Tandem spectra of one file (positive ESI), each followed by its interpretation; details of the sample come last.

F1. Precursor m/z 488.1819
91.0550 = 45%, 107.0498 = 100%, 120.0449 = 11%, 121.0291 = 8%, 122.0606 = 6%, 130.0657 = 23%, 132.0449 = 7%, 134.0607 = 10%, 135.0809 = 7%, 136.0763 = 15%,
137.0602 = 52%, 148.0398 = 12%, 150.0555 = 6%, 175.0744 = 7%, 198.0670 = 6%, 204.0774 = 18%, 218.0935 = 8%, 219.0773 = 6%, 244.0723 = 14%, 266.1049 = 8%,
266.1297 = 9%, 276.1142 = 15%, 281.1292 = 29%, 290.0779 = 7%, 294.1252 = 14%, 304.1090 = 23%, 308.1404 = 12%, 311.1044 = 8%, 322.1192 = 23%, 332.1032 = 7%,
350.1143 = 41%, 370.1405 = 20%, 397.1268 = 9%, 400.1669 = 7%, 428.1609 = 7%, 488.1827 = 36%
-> C27H26N3O6+; most likely C27H25N3O6 as [M+H]+. No structure assigned. (p = 0.72). Eluted at 2.6 min.
Annotated peaks: m/z 91.0550 C7H7+ | m/z 107.0498 C7H7O+ | m/z 120.0449 C7H6NO+ | m/z 121.0291 C7H5O2+ | m/z 122.0606 C7H8NO+ | m/z 130.0657 C9H8N+ | m/z 132.0449 C8H6NO+ | m/z 134.0607 C8H8NO+ | m/z 135.0809 C9H11O+ | m/z 136.0763 C8H10NO+ | m/z 137.0602 C8H9O2+ | m/z 148.0398 C8H6NO2+ | m/z 150.0555 C8H8NO2+ | m/z 198.0670 C11H8N3O+ | m/z 204.0774 C10H10N3O2+ | m/z 218.0935 C11H12N3O2+ | m/z 219.0773 C11H11N2O3+ | m/z 244.0723 C12H10N3O3+ | m/z 266.1049 C13H16NO5+ | m/z 266.1297 C16H16N3O+ | m/z 276.1142 C17H14N3O+ | m/z 281.1292 C17H17N2O2+ | m/z 290.0779 C13H12N3O5+ | m/z 294.1252 C17H16N3O2+ | m/z 304.1090 C18H14N3O2+ | m/z 308.1404 C18H18N3O2+ | m/z 311.1044 C17H15N2O4+ | m/z 322.1192 C18H16N3O3+ | m/z 350.1143 C19H16N3O4+ | m/z 370.1405 C19H20N3O5+ | m/z 400.1669 C24H22N3O3+ | m/z 488.1827 precursor

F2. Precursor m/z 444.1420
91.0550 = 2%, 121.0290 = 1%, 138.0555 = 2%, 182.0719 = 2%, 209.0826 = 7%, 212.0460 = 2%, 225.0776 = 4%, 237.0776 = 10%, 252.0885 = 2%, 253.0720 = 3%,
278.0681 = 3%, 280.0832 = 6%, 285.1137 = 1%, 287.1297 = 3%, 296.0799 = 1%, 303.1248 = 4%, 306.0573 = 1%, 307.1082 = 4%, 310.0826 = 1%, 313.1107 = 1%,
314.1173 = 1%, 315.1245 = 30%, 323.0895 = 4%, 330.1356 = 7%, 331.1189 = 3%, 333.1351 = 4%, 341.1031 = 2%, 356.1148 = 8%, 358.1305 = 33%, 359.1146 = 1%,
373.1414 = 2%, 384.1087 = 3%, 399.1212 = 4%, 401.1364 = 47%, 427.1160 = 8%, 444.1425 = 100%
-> Reads as metal adduct ion. (p = 0.58). Eluted at 2.5 min.

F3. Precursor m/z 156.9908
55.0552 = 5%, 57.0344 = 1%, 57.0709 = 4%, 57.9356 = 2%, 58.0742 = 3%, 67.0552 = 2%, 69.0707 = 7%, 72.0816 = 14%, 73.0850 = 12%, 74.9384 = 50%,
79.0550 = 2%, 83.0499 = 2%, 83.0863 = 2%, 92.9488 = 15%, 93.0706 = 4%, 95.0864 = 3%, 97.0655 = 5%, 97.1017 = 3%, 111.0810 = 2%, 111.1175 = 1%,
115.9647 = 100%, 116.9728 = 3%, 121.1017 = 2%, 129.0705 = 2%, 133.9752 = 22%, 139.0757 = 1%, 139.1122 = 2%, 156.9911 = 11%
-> Reads as inorganic or metal-containing ion. (p = 0.80). Eluted at 2.6 min.

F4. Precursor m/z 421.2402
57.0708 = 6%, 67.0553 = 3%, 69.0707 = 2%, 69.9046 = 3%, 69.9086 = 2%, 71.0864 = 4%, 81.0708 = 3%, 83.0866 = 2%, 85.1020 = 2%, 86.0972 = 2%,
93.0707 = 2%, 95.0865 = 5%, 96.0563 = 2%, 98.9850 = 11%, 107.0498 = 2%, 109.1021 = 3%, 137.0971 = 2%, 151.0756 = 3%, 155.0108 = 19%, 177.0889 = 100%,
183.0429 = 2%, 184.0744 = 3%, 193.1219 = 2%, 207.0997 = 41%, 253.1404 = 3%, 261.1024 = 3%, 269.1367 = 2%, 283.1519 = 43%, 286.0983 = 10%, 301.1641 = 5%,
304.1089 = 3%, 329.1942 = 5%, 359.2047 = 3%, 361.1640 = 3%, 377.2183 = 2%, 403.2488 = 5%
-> [M+H]+ of C16H32N6O7; best candidate, uncertain: COCOCN(COC)c1nc(N(COC)COC)nc(N(COC)COC)n1. (p = 0.56). Eluted at 2.7 min.
Ranked candidates for C16H32N6O7 [M+H]+: COCOCN(COC)c1nc(N(COC)COC)nc(N(COC)COC)n1 (0.56) | something else (0.44)
Annotated peaks: m/z 57.0708 C4H9+ | m/z 71.0864 C5H11+ | m/z 95.0865 C7H11+ | m/z 283.1519 C10H23N2O7+ | m/z 301.1641 C11H21N6O4+ | m/z 329.1942 C13H25N6O4+

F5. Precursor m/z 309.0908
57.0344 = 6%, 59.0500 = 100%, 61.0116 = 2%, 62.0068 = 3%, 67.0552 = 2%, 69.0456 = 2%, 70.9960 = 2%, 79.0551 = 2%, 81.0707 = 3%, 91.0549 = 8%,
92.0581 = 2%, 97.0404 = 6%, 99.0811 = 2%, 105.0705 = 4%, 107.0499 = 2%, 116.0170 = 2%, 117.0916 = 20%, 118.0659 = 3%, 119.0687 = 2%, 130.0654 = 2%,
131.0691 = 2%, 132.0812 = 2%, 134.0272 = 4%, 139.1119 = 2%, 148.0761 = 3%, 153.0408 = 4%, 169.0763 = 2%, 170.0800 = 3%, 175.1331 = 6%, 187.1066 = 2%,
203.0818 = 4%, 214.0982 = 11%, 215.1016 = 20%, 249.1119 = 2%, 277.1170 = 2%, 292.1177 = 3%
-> Low-mass fragments fit 117.0916 C6H13O2+, 97.0404 C4H5N2O+, 91.0549 C7H7+, 59.0500 C3H7O+, 57.0344 C3H5O+. Eluted at 2.5 min.

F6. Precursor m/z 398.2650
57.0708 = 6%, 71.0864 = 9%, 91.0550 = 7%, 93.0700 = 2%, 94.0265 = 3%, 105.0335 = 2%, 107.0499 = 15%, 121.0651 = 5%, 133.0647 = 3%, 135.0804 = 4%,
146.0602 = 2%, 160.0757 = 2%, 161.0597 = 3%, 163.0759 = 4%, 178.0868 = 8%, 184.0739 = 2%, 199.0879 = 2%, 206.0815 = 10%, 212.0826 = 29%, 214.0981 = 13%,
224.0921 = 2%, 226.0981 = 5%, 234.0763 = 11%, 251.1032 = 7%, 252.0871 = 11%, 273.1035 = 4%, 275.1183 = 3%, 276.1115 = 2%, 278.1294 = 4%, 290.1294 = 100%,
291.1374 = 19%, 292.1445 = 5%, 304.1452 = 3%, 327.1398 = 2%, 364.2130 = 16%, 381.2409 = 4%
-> Low-mass fragments fit 107.0499 C7H7O+, 91.0550 C7H7+, 71.0864 C5H11+, 57.0708 C4H9+. Eluted at 2.6 min.

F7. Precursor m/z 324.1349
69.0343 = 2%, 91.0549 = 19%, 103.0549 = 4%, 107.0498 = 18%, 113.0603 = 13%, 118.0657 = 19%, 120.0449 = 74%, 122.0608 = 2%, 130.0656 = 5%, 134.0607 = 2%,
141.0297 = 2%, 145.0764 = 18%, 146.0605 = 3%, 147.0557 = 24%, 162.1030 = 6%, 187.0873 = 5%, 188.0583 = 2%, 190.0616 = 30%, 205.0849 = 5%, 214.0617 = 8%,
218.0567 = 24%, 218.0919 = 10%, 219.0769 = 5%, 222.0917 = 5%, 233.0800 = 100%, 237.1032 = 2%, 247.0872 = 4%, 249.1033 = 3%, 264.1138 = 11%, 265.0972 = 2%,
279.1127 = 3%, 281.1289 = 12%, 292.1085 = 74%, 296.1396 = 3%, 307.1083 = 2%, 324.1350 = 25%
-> The ion is C18H18N3O3+. A better scan would help confirm this. (p = 0.92). Eluted at 2.4 min.
Annotated peaks: m/z 91.0549 C7H7+ | m/z 107.0498 C7H7O+ | m/z 113.0603 C6H9O2+ | m/z 118.0657 C8H8N+ | m/z 120.0449 C7H6NO+ | m/z 130.0656 C9H8N+ | m/z 145.0764 C9H9N2+ | m/z 147.0557 C8H7N2O+ | m/z 162.1030 C9H12N3+ | m/z 187.0873 C11H11N2O+ | m/z 190.0616 C9H8N3O2+ | m/z 214.0617 C11H8N3O2+ | m/z 218.0567 C10H8N3O3+ | m/z 219.0769 C11H11N2O3+ | m/z 222.0917 C15H12NO+ | m/z 233.0800 C11H11N3O3+• | m/z 264.1138 C16H14N3O+ | m/z 281.1289 C17H17N2O2+ | m/z 292.1085 C17H14N3O2+ | m/z 324.1350 precursor

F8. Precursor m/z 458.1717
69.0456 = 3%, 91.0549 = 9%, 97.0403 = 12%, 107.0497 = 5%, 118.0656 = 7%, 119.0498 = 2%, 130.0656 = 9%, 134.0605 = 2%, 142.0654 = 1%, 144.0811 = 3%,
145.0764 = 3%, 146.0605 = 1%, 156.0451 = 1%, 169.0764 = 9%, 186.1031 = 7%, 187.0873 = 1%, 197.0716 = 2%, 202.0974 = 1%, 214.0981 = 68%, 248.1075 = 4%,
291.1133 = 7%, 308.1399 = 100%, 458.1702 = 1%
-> Tentative composition C26H24N3O5+. (p = 0.64). Eluted at 2.5 min.
Annotated peaks: m/z 91.0549 C7H7+ | m/z 97.0403 C4H5N2O+ | m/z 107.0497 C7H7O+ | m/z 118.0656 C8H8N+ | m/z 130.0656 C9H8N+ | m/z 169.0764 C11H9N2+ | m/z 186.1031 C11H12N3+ | m/z 214.0981 C12H12N3O+ | m/z 248.1075 C17H14NO+ | m/z 291.1133 C18H15N2O2+ | m/z 308.1399 C18H18N3O2+ | m/z 458.1702 precursor

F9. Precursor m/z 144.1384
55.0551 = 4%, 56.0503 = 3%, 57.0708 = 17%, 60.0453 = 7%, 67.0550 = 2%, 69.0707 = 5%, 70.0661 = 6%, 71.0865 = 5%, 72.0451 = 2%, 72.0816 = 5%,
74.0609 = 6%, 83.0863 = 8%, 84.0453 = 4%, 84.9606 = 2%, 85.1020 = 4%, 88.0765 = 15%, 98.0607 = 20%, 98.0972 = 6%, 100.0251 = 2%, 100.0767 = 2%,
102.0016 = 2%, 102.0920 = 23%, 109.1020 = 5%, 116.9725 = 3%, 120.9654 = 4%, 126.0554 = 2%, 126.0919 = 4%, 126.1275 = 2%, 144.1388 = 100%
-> C8H18NO+; most likely C8H17NO as [M+H]+. No structure assigned. (p = 0.84). Eluted at 2.6 min.
Ranked candidates for C8H17NO [M+H]+: Octanamide, CCCCCCCC(N)=O (0.11) | something else (0.89)
Annotated peaks: m/z 55.0551 C4H7+ | m/z 56.0503 C3H6N+ | m/z 57.0708 C4H9+ | m/z 60.0453 C2H6NO+ | m/z 67.0550 C5H7+ | m/z 69.0707 C5H9+ | m/z 70.0661 C4H8N+ | m/z 71.0865 C5H11+ | m/z 72.0451 C3H6NO+ | m/z 72.0816 C4H10N+ | m/z 74.0609 C3H8NO+ | m/z 83.0863 C6H11+ | m/z 85.1020 C6H13+ | m/z 88.0765 C4H10NO+ | m/z 98.0972 C6H12N+ | m/z 100.0767 C5H10NO+ | m/z 102.0920 C5H12NO+ | m/z 109.1020 C8H13+ | m/z 126.1275 C8H16N+ | m/z 144.1388 precursor

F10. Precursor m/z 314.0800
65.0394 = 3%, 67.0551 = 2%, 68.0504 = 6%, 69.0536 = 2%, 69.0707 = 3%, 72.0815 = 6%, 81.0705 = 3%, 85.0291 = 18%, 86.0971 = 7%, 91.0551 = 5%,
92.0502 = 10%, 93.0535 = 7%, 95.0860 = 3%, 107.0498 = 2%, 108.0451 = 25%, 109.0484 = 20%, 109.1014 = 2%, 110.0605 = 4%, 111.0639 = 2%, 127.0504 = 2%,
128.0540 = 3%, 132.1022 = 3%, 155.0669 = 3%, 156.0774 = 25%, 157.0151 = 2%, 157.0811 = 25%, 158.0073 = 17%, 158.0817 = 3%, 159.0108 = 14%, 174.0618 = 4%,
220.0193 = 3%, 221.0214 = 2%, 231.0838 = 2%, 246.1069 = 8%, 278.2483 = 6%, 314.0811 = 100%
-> Tentative formulas, best first: C12H16N3O5S+, score 0.59. Top candidate: [M+H]+ of C12H15N3O5S. If C12H16N3O5S+: fragment formulas: 221.0214 C9H5N2O5+, 220.0193 C9H6N3O2S+, 157.0811 C7H13N2S+, 157.0151 C6H5O5+, 156.0774 C6H10N3O2+, 155.0669 C3H11N2O5+, 128.0540 C6H10NS+, 127.0504 C5H7N2O2+, 110.0605 C6H8NO+, 109.1014 C8H13+, 108.0451 C6H6NO+, 107.0498 C7H7O+, 95.0860 C7H11+, 92.0502 C6H6N+, 91.0551 C7H7+, 86.0971 C5H12N+, 85.0291 C4H5O2+, 81.0705 C6H9+, 72.0815 C4H10N+, 69.0707 C5H9+, 68.0504 C4H6N+, 67.0551 C5H7+, 65.0394 C5H5+. Eluted at 2.5 min.

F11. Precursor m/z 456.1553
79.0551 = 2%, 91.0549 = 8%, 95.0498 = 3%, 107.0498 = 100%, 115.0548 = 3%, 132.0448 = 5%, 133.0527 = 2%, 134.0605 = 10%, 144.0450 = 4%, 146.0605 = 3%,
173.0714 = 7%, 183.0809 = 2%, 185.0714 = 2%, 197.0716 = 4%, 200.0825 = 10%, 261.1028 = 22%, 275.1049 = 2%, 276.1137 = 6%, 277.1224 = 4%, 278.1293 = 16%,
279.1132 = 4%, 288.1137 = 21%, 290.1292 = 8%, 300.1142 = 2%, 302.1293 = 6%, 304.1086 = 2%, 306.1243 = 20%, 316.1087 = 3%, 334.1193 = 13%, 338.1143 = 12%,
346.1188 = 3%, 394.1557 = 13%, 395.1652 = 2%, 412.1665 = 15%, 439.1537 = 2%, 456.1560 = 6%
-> C26H22N3O5+; most likely C26H21N3O5 as [M+H]+. No structure assigned. (p = 0.89). Eluted at 2.6 min.
Ranked candidates for C26H21N3O5 [M+H]+: c2-hydroperoxy-coelenterazine, O=C1N2C=C(c3ccc(O)cc3)N=C(Cc3ccccc3)C2=NC1(Cc1ccc(O)cc1)OO (0.27) | coelenterazine dioxetanone, O=C1OOC1(Cc1ccc(O)cc1)Nc1ncc(-c2ccc(O)cc2)nc1Cc1ccccc1 (0.25) | something else (0.48)
Annotated peaks: m/z 91.0549 C7H7+ | m/z 107.0498 C7H7O+ | m/z 132.0448 C8H6NO+ | m/z 134.0605 C8H8NO+ | m/z 144.0450 C9H6NO+ | m/z 173.0714 C10H9N2O+ | m/z 197.0716 C12H9N2O+ | m/z 200.0825 C11H10N3O+ | m/z 261.1028 C17H13N2O+ | m/z 276.1137 C17H14N3O+ | m/z 278.1293 C17H16N3O+ | m/z 279.1132 C17H15N2O2+ | m/z 288.1137 C18H14N3O+ | m/z 290.1292 C18H16N3O+ | m/z 302.1293 C19H16N3O+ | m/z 306.1243 C18H16N3O2+ | m/z 334.1193 C19H16N3O3+ | m/z 338.1143 C18H16N3O4+ | m/z 394.1557 C25H20N3O2+ | m/z 412.1665 C25H22N3O3+ | m/z 456.1560 precursor

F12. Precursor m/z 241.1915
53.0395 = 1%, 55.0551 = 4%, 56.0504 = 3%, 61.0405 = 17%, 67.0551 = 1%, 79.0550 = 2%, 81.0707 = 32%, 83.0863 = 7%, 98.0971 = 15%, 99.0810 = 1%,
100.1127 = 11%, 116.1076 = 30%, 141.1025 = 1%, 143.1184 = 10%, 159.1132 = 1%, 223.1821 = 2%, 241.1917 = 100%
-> Tentative composition C13H25N2O2+. A better scan would help confirm this. (p = 0.84). Eluted at 2.5 min.
Annotated peaks: m/z 55.0551 C4H7+ | m/z 56.0504 C3H6N+ | m/z 79.0550 C6H7+ | m/z 81.0707 C6H9+ | m/z 83.0863 C6H11+ | m/z 98.0971 C6H12N+ | m/z 99.0810 C6H11O+ | m/z 100.1127 C6H14N+ | m/z 116.1076 C6H14NO+ | m/z 143.1184 C7H15N2O+ | m/z 223.1821 C13H23N2O+ | m/z 241.1917 precursor

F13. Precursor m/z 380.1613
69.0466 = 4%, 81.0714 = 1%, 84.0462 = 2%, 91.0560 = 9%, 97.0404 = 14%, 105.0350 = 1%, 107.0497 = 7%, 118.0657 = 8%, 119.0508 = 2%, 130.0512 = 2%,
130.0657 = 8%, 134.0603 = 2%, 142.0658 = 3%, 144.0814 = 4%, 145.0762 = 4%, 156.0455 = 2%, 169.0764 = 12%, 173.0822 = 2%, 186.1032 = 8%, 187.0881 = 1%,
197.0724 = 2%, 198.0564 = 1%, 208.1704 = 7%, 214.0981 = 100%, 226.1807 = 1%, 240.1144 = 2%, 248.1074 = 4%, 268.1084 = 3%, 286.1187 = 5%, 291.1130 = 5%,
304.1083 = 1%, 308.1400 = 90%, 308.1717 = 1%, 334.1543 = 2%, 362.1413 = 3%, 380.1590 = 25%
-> Tentative formulas, best first: C21H22N3O4+, score 0.30. Low-mass fragments fit 130.0657 C9H8N+, 118.0657 C8H8N+, 107.0497 C7H7O+, 97.0404 C4H5N2O+. Eluted at 2.4 min.

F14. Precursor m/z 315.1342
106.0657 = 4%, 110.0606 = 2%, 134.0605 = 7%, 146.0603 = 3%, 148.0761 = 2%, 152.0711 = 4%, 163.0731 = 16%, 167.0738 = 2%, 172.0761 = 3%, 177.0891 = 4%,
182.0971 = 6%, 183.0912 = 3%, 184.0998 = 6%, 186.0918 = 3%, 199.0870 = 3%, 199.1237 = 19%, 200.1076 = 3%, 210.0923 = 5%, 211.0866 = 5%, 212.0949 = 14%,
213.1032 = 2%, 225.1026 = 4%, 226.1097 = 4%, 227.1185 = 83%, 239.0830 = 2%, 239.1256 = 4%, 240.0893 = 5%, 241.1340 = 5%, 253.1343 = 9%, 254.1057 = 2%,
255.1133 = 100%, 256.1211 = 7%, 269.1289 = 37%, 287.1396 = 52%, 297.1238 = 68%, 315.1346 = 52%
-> Tentatively C=CC1=C(C)C(=O)NC1=Cc1[nH]c(C=O)c(CCC(=O)O)c1C or a related isomer (C17H18N2O4, [M+H]+). Class: Tetrapyrroles and derivatives. (p = 0.52). Eluted at 2.5 min.
Ranked candidates for C17H18N2O4 [M+H]+: C=CC1=C(C)C(=O)NC1=Cc1[nH]c(C=O)c(CCC(=O)O)c1C (0.41) | C=CC1=C(C)C(=Cc2[nH]c(C=O)c(CCC(=O)O)c2C)NC1=O (0.23) | something else (0.36)
Annotated peaks: m/z 134.0605 C8H8NO+ | m/z 163.0731 C5H11N2O4+ | m/z 182.0971 C13H12N+ | m/z 199.1237 C13H15N2+ | m/z 210.0923 C14H12NO+ | m/z 212.0949 C13H12N2O+• | m/z 225.1026 C14H13N2O+ | m/z 226.1097 C11H16NO4+ | m/z 227.1185 C14H15N2O+ | m/z 241.1340 C15H17N2O+ | m/z 253.1343 C16H17N2O+ | m/z 255.1133 C15H15N2O2+ | m/z 269.1289 C16H17N2O2+ | m/z 287.1396 C16H19N2O3+ | m/z 297.1238 C17H17N2O3+ | m/z 315.1346 precursor

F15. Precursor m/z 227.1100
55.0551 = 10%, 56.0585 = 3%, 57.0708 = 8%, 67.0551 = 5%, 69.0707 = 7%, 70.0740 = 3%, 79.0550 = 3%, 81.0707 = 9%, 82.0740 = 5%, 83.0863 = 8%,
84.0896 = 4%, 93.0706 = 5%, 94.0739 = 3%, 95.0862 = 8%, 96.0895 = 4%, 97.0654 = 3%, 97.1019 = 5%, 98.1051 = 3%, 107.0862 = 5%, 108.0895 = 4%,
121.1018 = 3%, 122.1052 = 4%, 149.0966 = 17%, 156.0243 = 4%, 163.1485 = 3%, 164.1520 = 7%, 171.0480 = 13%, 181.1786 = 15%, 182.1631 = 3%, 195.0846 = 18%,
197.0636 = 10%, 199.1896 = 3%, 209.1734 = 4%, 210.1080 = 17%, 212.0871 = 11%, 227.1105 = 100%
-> C12H19O2S+; most likely C12H18O2S as [M+H]+. No structure assigned. (p = 0.75). Eluted at 2.6 min.
Annotated peaks: m/z 55.0551 C4H7+ | m/z 57.0708 C4H9+ | m/z 67.0551 C5H7+ | m/z 69.0707 C5H9+ | m/z 79.0550 C6H7+ | m/z 81.0707 C6H9+ | m/z 83.0863 C6H11+ | m/z 93.0706 C7H9+ | m/z 95.0862 C7H11+ | m/z 97.0654 C6H9O+ | m/z 97.1019 C7H13+ | m/z 107.0862 C8H11+ | m/z 121.1018 C9H13+ | m/z 149.0966 C10H13O+ | m/z 156.0243 C7H8O2S+• | m/z 163.1485 C12H19+ | m/z 171.0480 C8H11O2S+ | m/z 195.0846 C11H15OS+ | m/z 197.0636 C10H13O2S+ | m/z 210.1080 C12H18OS+• | m/z 212.0871 C11H16O2S+• | m/z 227.1105 precursor

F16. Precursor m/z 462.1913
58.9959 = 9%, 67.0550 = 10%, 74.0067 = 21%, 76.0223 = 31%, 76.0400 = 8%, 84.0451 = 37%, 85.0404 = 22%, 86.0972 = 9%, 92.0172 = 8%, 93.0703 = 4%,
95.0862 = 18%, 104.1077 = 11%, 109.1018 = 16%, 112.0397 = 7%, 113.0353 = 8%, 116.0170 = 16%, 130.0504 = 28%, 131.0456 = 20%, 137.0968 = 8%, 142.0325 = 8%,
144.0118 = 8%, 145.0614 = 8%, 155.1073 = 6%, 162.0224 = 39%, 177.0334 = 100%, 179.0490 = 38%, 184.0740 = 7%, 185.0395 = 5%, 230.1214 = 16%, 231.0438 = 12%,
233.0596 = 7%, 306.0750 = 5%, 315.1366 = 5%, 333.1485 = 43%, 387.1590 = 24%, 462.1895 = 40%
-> C19H32N3O8S+; most likely C19H31N3O8S as [M+H]+. No structure assigned. Class: Carboxylic acids and derivatives. (p = 0.86). Eluted at 2.4 min.
Ranked candidates for C19H31N3O8S [M+H]+: CCCCCC1OC(=O)CC1SCC(NC(=O)CCC(N)C(=O)O)C(=O)NCC(=O)O (in silico) (0.08) | CCCCC=CC(CC(=O)O)SCC(NC(=O)CCC(N)C(=O)O)C(=O)NCC(=O)O (in silico) (0.03) | something else (0.89)
Annotated peaks: m/z 58.9959 C2H3S+ | m/z 67.0550 C5H7+ | m/z 74.0067 C2H4NS+ | m/z 76.0223 C2H6NS+ | m/z 76.0400 C2H6NO2+ | m/z 84.0451 C4H6NO+ | m/z 85.0404 C3H5N2O+ | m/z 86.0972 C5H12N+ | m/z 92.0172 C2H6NOS+ | m/z 93.0703 C7H9+ | m/z 95.0862 C7H11+ | m/z 104.1077 C5H14NO+ | m/z 109.1018 C8H13+ | m/z 112.0397 C5H6NO2+ | m/z 113.0353 C4H5N2O2+ | m/z 116.0170 C4H6NOS+ | m/z 130.0504 C5H8NO3+ | m/z 131.0456 C4H7N2O3+ | m/z 137.0968 C9H13O+ | m/z 142.0325 C6H8NOS+ | m/z 144.0118 C5H6NO2S+ | m/z 145.0614 C5H9N2O3+ | m/z 155.1073 C9H15O2+ | m/z 162.0224 C5H8NO3S+ | m/z 177.0334 C5H9N2O3S+ | m/z 230.1214 C11H20NO2S+ | m/z 315.1366 C17H19N2O4+ | m/z 333.1485 C14H25N2O5S+ | m/z 387.1590 C17H27N2O6S+ | m/z 462.1895 precursor

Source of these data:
Sample origin: Mus musculus
MS platform: Q Exactive Plus
Preparation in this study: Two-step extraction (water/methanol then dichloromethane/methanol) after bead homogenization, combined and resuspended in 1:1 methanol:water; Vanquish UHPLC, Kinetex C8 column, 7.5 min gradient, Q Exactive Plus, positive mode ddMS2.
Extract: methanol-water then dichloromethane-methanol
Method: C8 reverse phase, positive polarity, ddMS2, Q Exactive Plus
Health: healthy
Latitude and longitude as deposited: 35.19 N, 97.44 W
Material: lung tissue
Treatment: uninfected control
Dataset: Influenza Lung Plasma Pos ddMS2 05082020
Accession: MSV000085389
